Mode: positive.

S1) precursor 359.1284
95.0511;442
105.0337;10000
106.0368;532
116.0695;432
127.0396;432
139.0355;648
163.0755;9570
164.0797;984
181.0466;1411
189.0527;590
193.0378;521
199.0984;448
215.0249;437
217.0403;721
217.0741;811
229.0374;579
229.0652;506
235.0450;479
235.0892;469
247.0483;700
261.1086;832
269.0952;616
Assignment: [2M+H]+ of C9H9NO3; best candidate, uncertain: Hippuric acid, O=C(O)CNC(=O)c1ccccc1. Another ion of the same compound would help confirm this. (p = 0.66). Eluted at 70 s.
Peak assignments: 105.0337 C7H5O+; 116.0695 C5H10NO2+; 127.0396 C6H7O3+; 139.0355 C2H7N2O5+; 163.0755 C10H11O2+ (C8H8N2O4 lost); 181.0466 C4H9N2O6+ (C14H10 lost); 199.0984 C10H15O4+ (C8H4N2O2 lost); 229.0652 C17H9O+ (CH10N2O5 lost); 235.0892 C15H11N2O+ (C3H8O5 lost); 269.0952 C15H13N2O3+ (C3H6O3 lost)

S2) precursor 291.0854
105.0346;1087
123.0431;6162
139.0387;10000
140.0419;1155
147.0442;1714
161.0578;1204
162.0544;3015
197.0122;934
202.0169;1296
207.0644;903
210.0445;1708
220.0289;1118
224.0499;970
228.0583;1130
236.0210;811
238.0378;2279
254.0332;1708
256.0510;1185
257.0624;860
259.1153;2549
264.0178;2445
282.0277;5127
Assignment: [M+H]+ of C15H14O6; probably epicatechin, Oc1cc(O)c2c(c1)OC(c1ccc(O)c(O)c1)C(O)C2 or a near isomer. Some main peaks are unassigned, so the spectrum may be mixed. Eluted at 90 s.

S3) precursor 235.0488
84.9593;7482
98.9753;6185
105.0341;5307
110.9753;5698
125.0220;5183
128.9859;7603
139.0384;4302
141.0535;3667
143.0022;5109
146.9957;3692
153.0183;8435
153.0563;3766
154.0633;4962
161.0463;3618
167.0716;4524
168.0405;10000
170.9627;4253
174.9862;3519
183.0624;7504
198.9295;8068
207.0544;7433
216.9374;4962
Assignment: Precursor loses CO to 207.0544, C2H2O3 to 161.0463. Eluted at 123 s.

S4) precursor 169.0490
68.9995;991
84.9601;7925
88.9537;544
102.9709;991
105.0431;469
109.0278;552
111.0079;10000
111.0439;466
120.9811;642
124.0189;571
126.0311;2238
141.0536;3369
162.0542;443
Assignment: [M+H]+ of C8H8O4; best candidate, uncertain: 2,6-Dimethoxyquinone, COC1=CC(=O)C=C(OC)C1=O. (p = 0.58). Eluted at 94 s.
Peak assignments: 109.0278 C6H5O2+ (C2H4O2 lost); 111.0079 C5H3O3+ (C3H6O lost); 111.0439 C6H7O2+ (C2H2O2 lost); 141.0536 C7H9O3+ (CO lost)
Chance of each structure for C8H8O4 [M+H]+: 0.58 2,6-Dimethoxyquinone, COC1=CC(=O)C=C(OC)C1=O; 0.14 2,5-Dimethoxy-1,4-benzoquinone, COC1=CC(=O)C(OC)=CC1=O; 0.05 4,5-dimethoxycyclohexa-3,5-diene-1,2-dione, COC1=CC(=O)C(=O)C=C1OC; 0.04 3,5-dimethoxycyclohexa-3,5-diene-1,2-dione, COC1=CC(=O)C(=O)C(OC)=C1; 0.19 other

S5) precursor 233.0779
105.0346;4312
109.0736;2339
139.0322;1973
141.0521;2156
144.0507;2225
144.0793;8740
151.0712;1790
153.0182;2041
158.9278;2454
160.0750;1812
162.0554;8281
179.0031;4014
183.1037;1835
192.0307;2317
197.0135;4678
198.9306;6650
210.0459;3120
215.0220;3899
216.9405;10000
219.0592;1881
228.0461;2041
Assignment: Composition C11H14NaO4+; not identified further. Another ion of the same compound would help confirm this. Some main peaks are unassigned, so the spectrum may be mixed. Eluted at 92 s.

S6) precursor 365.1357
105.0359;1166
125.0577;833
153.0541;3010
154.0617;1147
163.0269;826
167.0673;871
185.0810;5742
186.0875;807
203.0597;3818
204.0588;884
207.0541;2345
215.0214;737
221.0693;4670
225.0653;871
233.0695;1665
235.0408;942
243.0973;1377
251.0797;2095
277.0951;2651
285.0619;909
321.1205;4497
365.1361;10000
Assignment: Ion formula probably C20H22NaO5+. Another ion of the same compound would help confirm this. Some main peaks are unassigned, so the spectrum may be mixed. Eluted at 122 s.

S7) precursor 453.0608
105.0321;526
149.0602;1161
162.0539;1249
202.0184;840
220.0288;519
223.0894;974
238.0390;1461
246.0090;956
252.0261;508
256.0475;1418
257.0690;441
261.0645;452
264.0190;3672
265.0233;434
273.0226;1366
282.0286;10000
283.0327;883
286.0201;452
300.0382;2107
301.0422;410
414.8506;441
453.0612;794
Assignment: Candidate ion formulas, none certain: C18H17N2O10S+ (score 0.22, explains 97%). Eluted at 95 s.

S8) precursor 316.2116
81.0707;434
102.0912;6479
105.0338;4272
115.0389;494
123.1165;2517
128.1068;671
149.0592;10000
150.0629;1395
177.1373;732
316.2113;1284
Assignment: Tentatively the lipid CAR 9:1;O (C16H29NO5, [M+H]+). This scan alone may not settle the call. (p = 0.57). Eluted at 137 s.
Peak assignments: 81.0707 C6H9+; 102.0912 C5H12NO+; 105.0338 C7H5O+; 115.0389 C5H7O3+; 123.1165 C9H15+ (C7H15NO5 lost); 128.1068 C7H14NO+ (C9H16O4 lost); 149.0592 C9H9O2+ (C7H21NO3 lost); 316.2113 C16H30NO5+ (precursor)

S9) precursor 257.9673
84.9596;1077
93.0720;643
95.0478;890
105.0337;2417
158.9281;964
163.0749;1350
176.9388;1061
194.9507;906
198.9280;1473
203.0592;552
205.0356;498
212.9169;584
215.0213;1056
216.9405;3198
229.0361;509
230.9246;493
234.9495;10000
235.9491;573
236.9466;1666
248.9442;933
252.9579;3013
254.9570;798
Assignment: Likely inorganic or metal-containing ion. (p = 0.80). Eluted at 78 s.

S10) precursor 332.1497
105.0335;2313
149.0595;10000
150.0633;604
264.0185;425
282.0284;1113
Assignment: [M+NH4]+ of C18H18O5; probably Diethylene glycol dibenzoate, O=C(OCCOCCOC(=O)c1ccccc1)c1ccccc1 or a near isomer. (p = 0.86). Eluted at 105 s.
Peak assignments: 105.0335 C7H5O+; 149.0595 C9H9O2+ (C9H13NO3 lost)
Chance of each structure for C18H18O5 [M+NH4]+: 0.47 Diethylene glycol dibenzoate, O=C(OCCOCCOC(=O)c1ccccc1)c1ccccc1; 0.53 other

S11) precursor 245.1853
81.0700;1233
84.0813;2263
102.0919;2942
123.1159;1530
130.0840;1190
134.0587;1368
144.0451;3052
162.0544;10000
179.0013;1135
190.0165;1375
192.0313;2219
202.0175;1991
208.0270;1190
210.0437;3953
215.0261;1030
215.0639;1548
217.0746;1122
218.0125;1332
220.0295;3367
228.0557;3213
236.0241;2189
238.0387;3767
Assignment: Ion formula probably C12H25N2O3+. This scan alone may not settle the call. Some main peaks are unassigned, so the spectrum may be mixed. Eluted at 97 s.

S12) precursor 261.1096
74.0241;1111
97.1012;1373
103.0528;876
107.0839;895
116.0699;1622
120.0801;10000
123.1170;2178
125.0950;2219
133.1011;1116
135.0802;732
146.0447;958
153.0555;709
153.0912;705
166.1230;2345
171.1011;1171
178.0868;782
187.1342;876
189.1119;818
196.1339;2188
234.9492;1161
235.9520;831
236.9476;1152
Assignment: By mass alone: 116.0699 C5H10NO2+, 97.1012 C7H13+, 74.0241 C2H4NO2+. Candidate ion formulas, none certain: C10H17N2O6+ (score 0.08, explains 71%). Eluted at 143 s.

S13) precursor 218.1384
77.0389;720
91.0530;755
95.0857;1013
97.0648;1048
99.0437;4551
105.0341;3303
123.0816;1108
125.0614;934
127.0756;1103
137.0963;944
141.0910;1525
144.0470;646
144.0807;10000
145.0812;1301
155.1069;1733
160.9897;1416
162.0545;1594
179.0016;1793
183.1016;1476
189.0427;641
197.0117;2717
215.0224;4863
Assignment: Composition C10H20NO4+; not identified further. Eluted at 93 s.

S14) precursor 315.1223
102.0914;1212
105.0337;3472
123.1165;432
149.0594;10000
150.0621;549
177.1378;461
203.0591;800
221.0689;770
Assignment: [M+H]+ of C18H18O5, probably Diethylene glycol dibenzoate, O=C(OCCOCCOC(=O)c1ccccc1)c1ccccc1. This scan alone may not settle the call. (p = 0.73). Eluted at 131 s.
Peak assignments: 105.0337 C7H5O+ benzoyl; 149.0594 C9H9O2+ (C9H10O3 lost)
Chance of each structure for C18H18O5 [M+H]+: 0.73 Diethylene glycol dibenzoate, O=C(OCCOCCOC(=O)c1ccccc1)c1ccccc1; 0.27 other

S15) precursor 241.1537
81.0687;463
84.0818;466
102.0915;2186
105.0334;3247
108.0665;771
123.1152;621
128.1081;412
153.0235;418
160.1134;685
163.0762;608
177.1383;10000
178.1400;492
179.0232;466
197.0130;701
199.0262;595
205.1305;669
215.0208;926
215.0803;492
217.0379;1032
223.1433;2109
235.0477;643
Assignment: Precursor loses H2O to 223.1433, CH2O2 + H2O to 177.1383. Candidate ion formulas, none certain: C12H21N2O3+ (score 0.84, explains 61%). Top candidate: [M+H]+ of C12H20N2O3. If C12H21N2O3+: fragment formulas: 223.1433 C12H19N2O2+, 177.1383 C11H17N2+, 163.0762 C10H11O2+, 160.1134 C11H14N+, 128.1081 C7H14NO+, 123.1152 C9H15+, 108.0665 C3H10NO3+, 105.0334 C7H5O+, 102.0915 C5H12NO+, 84.0818 C5H10N+, 81.0687 C6H9+. Eluted at 114 s.

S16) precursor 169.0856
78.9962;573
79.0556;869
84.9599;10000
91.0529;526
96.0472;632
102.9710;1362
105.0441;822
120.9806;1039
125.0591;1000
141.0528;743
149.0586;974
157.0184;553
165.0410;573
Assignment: Ion formula probably C9H13O3+. Some main peaks are unassigned, so the spectrum may be mixed. Eluted at 139 s.

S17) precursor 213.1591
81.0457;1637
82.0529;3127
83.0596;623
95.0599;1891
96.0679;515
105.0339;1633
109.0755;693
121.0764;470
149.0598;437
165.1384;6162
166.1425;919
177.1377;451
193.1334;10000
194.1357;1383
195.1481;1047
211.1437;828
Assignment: Ion C11H21N2O2+, likely [M+H]+ of C11H20N2O2; structure open. (p = 0.98). Eluted at 127 s.
Peak assignments: 81.0457 C4H5N2+ (C7H16O2 lost); 83.0596 C4H7N2+ (C7H14O2 lost); 95.0599 C5H7N2+ (C6H14O2 lost); 105.0339 C7H5O+ (C4H16N2O lost); 109.0755 C6H9N2+ (C5H12O2 lost); 165.1384 C10H17N2+ (CH4O2 lost); 177.1377 C11H17N2+ (2 H2O lost); 195.1481 C11H19N2O+ (H2O lost)

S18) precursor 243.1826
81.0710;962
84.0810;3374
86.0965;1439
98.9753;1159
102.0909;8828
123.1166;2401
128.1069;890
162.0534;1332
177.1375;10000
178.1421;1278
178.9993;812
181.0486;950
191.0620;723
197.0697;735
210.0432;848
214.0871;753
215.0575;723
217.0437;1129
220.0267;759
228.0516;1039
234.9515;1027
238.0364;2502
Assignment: By mass alone: 86.0965 C5H12N+, 84.0810 C5H10N+, 81.0710 C6H9+. Candidate ion formulas, none certain: C11H23N4O2+ (score 0.13, explains 53%). Eluted at 102 s.

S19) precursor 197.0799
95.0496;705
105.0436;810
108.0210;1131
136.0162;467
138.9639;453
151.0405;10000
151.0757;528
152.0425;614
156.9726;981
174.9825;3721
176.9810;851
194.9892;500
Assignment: Ion formula probably C10H13O4+. (p = 0.64). Eluted at 133 s.
Peak assignments: 95.0496 C6H7O+ (C4H6O3 lost); 151.0405 C8H7O3+ (C2H6O lost); 151.0757 C9H11O2+ (CH2O2 lost)
Chance of each structure for C10H12O4 [M+H]+: 0.29 Ethyl vanillate, CCOC(=O)c1ccc(O)c(OC)c1; 0.71 other

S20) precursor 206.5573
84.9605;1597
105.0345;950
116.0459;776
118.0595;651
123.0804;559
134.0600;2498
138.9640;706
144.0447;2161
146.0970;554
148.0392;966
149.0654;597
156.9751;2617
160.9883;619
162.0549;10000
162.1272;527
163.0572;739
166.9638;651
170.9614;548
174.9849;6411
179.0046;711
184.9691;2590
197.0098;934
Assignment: Likely inorganic or metal-containing ion. This scan alone may not settle the call. (p = 0.78). Eluted at 82 s.

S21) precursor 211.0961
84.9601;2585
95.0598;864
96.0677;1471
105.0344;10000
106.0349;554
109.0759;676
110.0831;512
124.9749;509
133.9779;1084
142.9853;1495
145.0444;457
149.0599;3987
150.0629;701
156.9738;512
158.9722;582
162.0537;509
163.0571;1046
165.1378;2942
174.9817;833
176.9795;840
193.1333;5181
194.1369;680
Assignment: Ion formula probably C11H15O4+. Some main peaks are unassigned, so the spectrum may be mixed. Eluted at 109 s.

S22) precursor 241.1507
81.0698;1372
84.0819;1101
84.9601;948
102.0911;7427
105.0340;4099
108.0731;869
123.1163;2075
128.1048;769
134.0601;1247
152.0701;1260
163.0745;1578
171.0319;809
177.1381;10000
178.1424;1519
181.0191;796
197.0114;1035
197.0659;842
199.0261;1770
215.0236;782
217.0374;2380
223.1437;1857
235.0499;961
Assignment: By mass alone: 84.0819 C5H10N+. Eluted at 104 s.

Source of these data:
Organism or sample type: Homo sapiens
Acquired on: impact
Study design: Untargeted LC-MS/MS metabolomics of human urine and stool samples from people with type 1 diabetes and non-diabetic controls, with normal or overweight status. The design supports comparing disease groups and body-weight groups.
Material: Stool
Method: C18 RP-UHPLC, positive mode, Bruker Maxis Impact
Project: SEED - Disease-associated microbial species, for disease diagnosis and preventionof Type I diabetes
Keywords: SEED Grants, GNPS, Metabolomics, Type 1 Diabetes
